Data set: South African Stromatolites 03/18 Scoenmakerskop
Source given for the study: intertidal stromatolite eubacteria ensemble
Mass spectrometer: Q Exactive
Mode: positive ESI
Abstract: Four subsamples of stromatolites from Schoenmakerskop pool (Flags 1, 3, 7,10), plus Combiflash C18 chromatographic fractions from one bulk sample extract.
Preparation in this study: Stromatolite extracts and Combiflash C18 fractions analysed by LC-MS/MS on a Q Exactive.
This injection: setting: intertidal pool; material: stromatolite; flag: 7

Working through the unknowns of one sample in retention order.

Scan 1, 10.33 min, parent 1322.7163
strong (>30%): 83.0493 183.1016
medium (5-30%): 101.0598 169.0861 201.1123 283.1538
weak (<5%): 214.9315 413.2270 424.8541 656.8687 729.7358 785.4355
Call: Small ions: 101.0598 C5H9O2+, 83.0493 C5H7O+.

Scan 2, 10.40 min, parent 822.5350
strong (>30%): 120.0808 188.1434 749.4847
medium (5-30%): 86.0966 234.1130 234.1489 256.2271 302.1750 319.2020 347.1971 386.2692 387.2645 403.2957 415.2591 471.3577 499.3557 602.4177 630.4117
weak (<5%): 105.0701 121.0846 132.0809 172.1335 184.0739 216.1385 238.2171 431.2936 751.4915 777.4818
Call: Small ions: 120.0808 C8H10N+, 86.0966 C5H12N+. Often a marker: 120.0808 (phenylalanine immonium); isomers are possible.

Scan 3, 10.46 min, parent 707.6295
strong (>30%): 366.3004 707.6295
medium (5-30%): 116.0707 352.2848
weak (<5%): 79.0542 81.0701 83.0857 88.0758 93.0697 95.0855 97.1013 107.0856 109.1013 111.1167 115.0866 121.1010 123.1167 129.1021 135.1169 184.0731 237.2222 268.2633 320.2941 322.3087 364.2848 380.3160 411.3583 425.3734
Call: Ranked ion formulas (unconfirmed): C43H83N2O5+, score 0.64. Under C43H83N2O5+: assigned ions: 425.3734 C25H49N2O3+, 411.3583 C24H47N2O3+, 380.3160 C23H42NO3+, 366.3004 C22H40NO3+, 364.2848 C22H38NO3+, 352.2848 C21H38NO3+, 320.2941 C21H38NO+, 135.1169 C10H15+, 121.1010 C9H13+, 116.0707 C5H10NO2+, 115.0866 C5H11N2O+, 109.1013 C8H13+, 97.1013 C7H13+, 95.0855 C7H11+, 88.0758 C4H10NO+, 83.0857 C6H11+, 81.0701 C6H9+.

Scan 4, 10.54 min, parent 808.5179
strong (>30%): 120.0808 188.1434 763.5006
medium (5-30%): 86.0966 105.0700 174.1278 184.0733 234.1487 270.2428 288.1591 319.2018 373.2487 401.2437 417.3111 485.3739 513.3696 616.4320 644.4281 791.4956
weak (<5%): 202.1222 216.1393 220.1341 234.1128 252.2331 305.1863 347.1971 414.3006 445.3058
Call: Small ions: 174.1278 C12H16N+, 120.0808 C8H10N+, 105.0700 C8H9+, 86.0966 C5H12N+. Often a marker: 120.0808 (phenylalanine immonium); isomers are possible.

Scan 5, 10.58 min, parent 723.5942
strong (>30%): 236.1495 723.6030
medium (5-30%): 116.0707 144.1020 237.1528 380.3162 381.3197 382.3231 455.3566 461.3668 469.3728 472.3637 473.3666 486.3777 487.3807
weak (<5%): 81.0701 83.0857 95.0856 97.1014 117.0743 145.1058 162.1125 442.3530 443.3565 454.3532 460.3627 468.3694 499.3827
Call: Small ions: 162.1125 C7H16NO3+, 144.1020 C7H14NO2+, 116.0707 C5H10NO2+.

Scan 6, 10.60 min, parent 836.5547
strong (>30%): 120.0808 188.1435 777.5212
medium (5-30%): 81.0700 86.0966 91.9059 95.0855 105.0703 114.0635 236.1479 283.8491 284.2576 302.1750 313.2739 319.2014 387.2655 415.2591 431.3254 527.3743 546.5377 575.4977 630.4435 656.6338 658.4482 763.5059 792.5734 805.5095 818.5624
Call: Small ions: 120.0808 C8H10N+, 105.0703 C8H9+, 95.0855 C7H11+, 86.0966 C5H12N+, 81.0700 C6H9+. Often a marker: 120.0808 (phenylalanine immonium); isomers are possible.

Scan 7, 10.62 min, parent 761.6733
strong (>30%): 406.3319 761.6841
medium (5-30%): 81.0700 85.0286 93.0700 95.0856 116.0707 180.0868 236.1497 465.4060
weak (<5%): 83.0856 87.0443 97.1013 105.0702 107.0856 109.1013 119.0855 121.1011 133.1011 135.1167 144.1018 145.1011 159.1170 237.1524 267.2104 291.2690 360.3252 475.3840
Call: Small ions: 159.1170 C12H15+, 145.1011 C11H13+, 144.1018 C7H14NO2+, 135.1167 C10H15+, 133.1011 C10H13+, 121.1011 C9H13+, 119.0855 C9H11+, 116.0707 C5H10NO2+, 109.1013 C8H13+, 107.0856 C8H11+, 105.0702 C8H9+, 97.1013 C7H13+, 95.0856 C7H11+, 93.0700 C7H9+, 87.0443 C4H7O2+, 85.0286 C4H5O2+, 83.0856 C6H11+, 81.0700 C6H9+.

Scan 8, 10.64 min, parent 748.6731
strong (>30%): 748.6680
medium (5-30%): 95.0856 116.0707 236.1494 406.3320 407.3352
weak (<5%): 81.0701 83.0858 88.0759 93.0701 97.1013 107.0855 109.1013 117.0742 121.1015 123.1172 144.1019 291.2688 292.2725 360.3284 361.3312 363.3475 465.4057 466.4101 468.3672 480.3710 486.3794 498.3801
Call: Small ions: 144.1019 C7H14NO2+, 121.1015 C9H13+, 116.0707 C5H10NO2+, 109.1013 C8H13+, 107.0855 C8H11+, 97.1013 C7H13+, 95.0856 C7H11+, 83.0858 C6H11+, 81.0701 C6H9+.

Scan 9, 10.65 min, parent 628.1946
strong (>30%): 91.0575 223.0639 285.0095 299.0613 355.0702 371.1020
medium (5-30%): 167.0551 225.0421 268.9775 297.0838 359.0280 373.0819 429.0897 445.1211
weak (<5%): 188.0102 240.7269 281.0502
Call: Reads as siloxane background ion.

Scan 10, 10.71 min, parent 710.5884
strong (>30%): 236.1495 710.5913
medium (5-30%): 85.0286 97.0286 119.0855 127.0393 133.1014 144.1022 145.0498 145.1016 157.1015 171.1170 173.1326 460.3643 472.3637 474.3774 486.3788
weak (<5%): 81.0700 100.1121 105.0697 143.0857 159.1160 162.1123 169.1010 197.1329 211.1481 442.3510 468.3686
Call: Small ions: 173.1326 C13H17+, 171.1170 C13H15+, 169.1010 C13H13+, 162.1123 C7H16NO3+, 157.1015 C12H13+, 145.1016 C11H13+, 145.0498 C6H9O4+, 144.1022 C7H14NO2+, 143.0857 C11H11+, 133.1014 C10H13+, 127.0393 C6H7O3+, 119.0855 C9H11+, 105.0697 C8H9+, 100.1121 C6H14N+, 97.0286 C5H5O2+, 85.0286 C4H5O2+, 81.0700 C6H9+.

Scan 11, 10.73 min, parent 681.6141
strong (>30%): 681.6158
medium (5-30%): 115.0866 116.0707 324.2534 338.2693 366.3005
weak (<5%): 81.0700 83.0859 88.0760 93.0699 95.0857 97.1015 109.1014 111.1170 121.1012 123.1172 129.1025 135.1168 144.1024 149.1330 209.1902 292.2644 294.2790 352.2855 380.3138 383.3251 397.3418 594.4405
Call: C41H81N2O5+; most likely C41H80N2O5 as [M+H]+. No structure assigned. Likely class: Carboxylic acids and derivatives.
Assigned peaks: 681.6158: C41H81N2O5+ (precursor); 397.3418: C23H45N2O3+; 366.3005: C22H40NO3+; 352.2855: C21H38NO3+; 338.2693: C20H36NO3+; 324.2534: C19H34NO3+; 294.2790: C19H36NO+; 292.2644: C19H34NO+; 149.1330: C11H17+; 135.1168: C10H15+; 129.1025: C6H13N2O+; 123.1172: C9H15+; 121.1012: C9H13+; 116.0707: C5H10NO2+; 115.0866: C5H11N2O+; 111.1170: C8H15+; 109.1014: C8H13+; 97.1015: C7H13+; 95.0857: C7H11+; 88.0760: C4H10NO+; 83.0859: C6H11+; 81.0700: C6H9+
Candidates for C41H80N2O5 [M+H]+, with the chance of each: 0.04 CCCCCCCCCCCCCCCCCCC(=O)OC(CCCCCCCC)CCCCCCCC(=O)NC(CCCN)C(=O)O; 0.03 CCCCCCCCCCCCCCCCCCCCC(=O)OC(CCCCCCC)CCCCCCC(=O)NC(CCCN)C(=O)O; 0.03 CCCCCCCCCCCCCCCCCC(=O)OC(CCCCCCCCC)CCCCCCCC(=O)NC(CCCN)C(=O)O; 0.90 other

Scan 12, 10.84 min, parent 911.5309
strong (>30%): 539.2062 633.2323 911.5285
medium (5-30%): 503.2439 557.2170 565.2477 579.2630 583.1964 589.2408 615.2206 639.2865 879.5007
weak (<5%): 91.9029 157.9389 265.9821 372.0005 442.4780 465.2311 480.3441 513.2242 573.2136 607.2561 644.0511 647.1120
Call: C54H72N4NaO7+; most likely C54H72N4O7 as [M+Na]+. No structure assigned.
Assigned peaks: 911.5285: C54H72N4NaO7+ (precursor); 879.5007: C53H68N4NaO6+ loss of CH4O; 633.2323: C34H34N4NaO7+; 615.2206: C34H32N4NaO6+; 589.2408: C33H34N4NaO5+; 583.1964: C33H28N4NaO5+; 565.2477: C36H34N2NaO3+; 513.2242: C30H34NaO6+

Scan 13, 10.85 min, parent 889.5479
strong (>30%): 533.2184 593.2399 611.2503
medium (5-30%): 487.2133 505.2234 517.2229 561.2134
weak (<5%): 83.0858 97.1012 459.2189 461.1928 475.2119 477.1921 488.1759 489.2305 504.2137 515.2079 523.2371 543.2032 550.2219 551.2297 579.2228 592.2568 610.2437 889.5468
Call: C54H73N4O7+; most likely C54H72N4O7 as [M+H]+. No structure assigned.
Assigned peaks: 889.5468: C54H73N4O7+ (precursor); 611.2503: C34H35N4O7+; 593.2399: C34H33N4O6+; 561.2134: C33H29N4O5+; 551.2297: C32H31N4O5+; 533.2184: C32H29N4O4+

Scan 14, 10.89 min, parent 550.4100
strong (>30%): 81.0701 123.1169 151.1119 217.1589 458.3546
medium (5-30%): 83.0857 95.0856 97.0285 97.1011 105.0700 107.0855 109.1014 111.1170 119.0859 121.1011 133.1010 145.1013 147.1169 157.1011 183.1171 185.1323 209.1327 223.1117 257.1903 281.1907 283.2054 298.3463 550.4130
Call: Ranked ion formulas (unconfirmed): C32H56NO6+, score 0.89. Top candidate: [M+NH4]+ of C32H52O6. Under C32H56NO6+: fragment formulas: 298.3463 C20H44N+, 283.2054 C20H27O+, 281.1907 C20H25O+, 257.1903 C18H25O+, 223.1117 C16H15O+, 217.1589 C15H21O+, 209.1327 C16H17+, 185.1323 C14H17+, 183.1171 C14H15+, 157.1011 C12H13+, 151.1119 C10H15O+, 147.1169 C11H15+, 145.1013 C11H13+, 133.1010 C10H13+, 123.1169 C9H15+, 121.1011 C9H13+, 119.0859 C9H11+, 111.1170 C8H15+, 109.1014 C8H13+, 107.0855 C8H11+, 105.0700 C8H9+, 97.1011 C7H13+, 97.0285 C5H5O2+, 95.0856 C7H11+, 83.0857 C6H11+, 81.0701 C6H9+.

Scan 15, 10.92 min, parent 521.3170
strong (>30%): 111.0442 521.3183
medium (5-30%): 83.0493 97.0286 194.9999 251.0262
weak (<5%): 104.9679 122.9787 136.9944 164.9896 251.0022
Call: Small ions: 111.0442 C6H7O2+, 97.0286 C5H5O2+, 83.0493 C5H7O+.

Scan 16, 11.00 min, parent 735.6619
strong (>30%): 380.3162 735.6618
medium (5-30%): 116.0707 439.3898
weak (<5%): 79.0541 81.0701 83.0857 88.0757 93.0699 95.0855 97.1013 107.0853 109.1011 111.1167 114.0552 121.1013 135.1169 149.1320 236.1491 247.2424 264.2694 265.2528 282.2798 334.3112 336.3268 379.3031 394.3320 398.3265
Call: Ranked ion formulas (unconfirmed): C45H87N2O5+, score 0.67. Under C45H87N2O5+: main product ions: 439.3898 C26H51N2O3+, 394.3320 C24H44NO3+, 380.3162 C23H42NO3+, 265.2528 C18H33O+, 116.0707 C5H10NO2+, 97.1013 C7H13+, 95.0855 C7H11+, 83.0857 C6H11+, 81.0701 C6H9+.

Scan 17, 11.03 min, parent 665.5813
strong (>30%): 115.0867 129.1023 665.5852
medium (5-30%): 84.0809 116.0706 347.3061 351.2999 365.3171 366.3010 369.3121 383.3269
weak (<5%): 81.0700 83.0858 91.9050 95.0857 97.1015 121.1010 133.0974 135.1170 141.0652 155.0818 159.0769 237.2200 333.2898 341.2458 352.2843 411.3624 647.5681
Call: C40H77N2O5+; most likely C40H76N2O5 as [M+H]+. No structure assigned.
Assigned peaks: 665.5852: C40H77N2O5+ (precursor); 383.3269: C22H43N2O3+; 369.3121: C21H41N2O3+; 366.3010: C22H40NO3+; 365.3171: C22H41N2O2+; 352.2843: C21H38NO3+; 351.2999: C21H39N2O2+; 347.3061: C22H39N2O+; 133.0974: C5H13N2O2+; 129.1023: C6H13N2O+; 116.0706: C5H10NO2+; 115.0867: C5H11N2O+; 84.0809: C5H10N+
Candidates for C40H76N2O5 [M+H]+, with the chance of each: 0.07 CCCCCCCCC=CCCCCCCCC(=O)OC(CCCCCCCC)CCCCCCCC(=O)NC(CCCN)C(=O)O; 0.06 CCCCCCCCCCCCCC(CC(=O)NC(CCCN)C(=O)O)OC(=O)CCCCCCCCCC1CC1CCCCCC; 0.06 CCCCCCCCC=CCCCCCCCC(=O)OC(CCCCCCCCCCCCCC)CC(=O)NC(CCCN)C(=O)O (in silico); 0.81 other

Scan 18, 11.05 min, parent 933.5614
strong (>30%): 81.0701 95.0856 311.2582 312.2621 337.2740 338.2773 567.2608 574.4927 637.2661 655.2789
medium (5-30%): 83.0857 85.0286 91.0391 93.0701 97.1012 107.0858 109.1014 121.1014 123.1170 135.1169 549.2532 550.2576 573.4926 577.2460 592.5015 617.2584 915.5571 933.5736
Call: Small ions: 135.1169 C10H15+, 123.1170 C9H15+, 121.1014 C9H13+, 109.1014 C8H13+, 107.0858 C8H11+, 97.1012 C7H13+, 95.0856 C7H11+, 93.0701 C7H9+, 91.0391 C3H7O3+, 85.0286 C4H5O2+, 83.0857 C6H11+, 81.0701 C6H9+.

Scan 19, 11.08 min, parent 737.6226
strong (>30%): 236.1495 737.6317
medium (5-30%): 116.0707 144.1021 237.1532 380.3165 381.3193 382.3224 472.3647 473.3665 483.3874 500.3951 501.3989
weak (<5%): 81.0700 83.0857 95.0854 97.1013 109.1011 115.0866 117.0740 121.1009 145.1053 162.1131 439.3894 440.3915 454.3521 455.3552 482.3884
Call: Small ions: 162.1131 C7H16NO3+, 144.1021 C7H14NO2+, 116.0707 C5H10NO2+, 97.1013 C7H13+, 83.0857 C6H11+.
